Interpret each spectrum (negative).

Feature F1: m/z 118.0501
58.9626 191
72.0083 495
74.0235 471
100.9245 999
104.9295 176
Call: Composition C4H8NO3-; not identified further. It comes off at 3.4 min. Collision energy 57.

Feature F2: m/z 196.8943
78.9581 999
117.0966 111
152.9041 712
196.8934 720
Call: Reads as inorganic or metal-containing ion. This scan alone may not settle the call. (p = 0.78). It comes off at 3.4 min. Collision energy 57.

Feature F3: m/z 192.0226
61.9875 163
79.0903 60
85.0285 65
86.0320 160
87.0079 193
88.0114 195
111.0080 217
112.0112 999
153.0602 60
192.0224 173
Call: Composition C6H7O7-; not identified further. The selected precursor is its M+1 isotope peak. It comes off at 3.4 min. Collision energy 57.

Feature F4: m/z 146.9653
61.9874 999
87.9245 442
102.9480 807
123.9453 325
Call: Reads as inorganic or metal-containing ion. (p = 0.80) The spectrum may be mixed. It comes off at 3.4 min. Collision energy 57.

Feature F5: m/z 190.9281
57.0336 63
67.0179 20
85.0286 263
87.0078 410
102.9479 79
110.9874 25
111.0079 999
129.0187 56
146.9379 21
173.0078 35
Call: Reads as inorganic or metal-containing ion. This scan alone may not settle the call. (p = 0.78) The spectrum may be mixed. It comes off at 3.4 min. Collision energy 57.

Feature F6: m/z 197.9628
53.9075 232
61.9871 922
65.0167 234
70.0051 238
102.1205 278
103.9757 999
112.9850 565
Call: Likely salt cluster ion: C2NO5F3Na-. (p = 0.95). It comes off at 3.4 min. Collision energy 57.

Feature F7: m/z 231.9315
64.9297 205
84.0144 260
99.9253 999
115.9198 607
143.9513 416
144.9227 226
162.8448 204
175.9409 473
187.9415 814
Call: Reads as inorganic or metal-containing ion. (p = 0.80). It comes off at 3.4 min. Collision energy 57.

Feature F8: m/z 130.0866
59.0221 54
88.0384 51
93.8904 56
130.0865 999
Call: Ion formula probably C6H12NO2-. This scan alone may not settle the call. It comes off at 3.4 min. Collision energy 57.

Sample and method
Acquired on: Thermo Q Exactive HF hybrid Orbitrap
Medium: Brain Heart Infusion
Dose: 20 µM
Material: bacterial growth medium
Run type: medium control
Sample metadata: factor: Mecillinam; chromatography: HILIC; ACQUITY UPLC BEH Amide (150 x 2.1mm,1.7um)
Data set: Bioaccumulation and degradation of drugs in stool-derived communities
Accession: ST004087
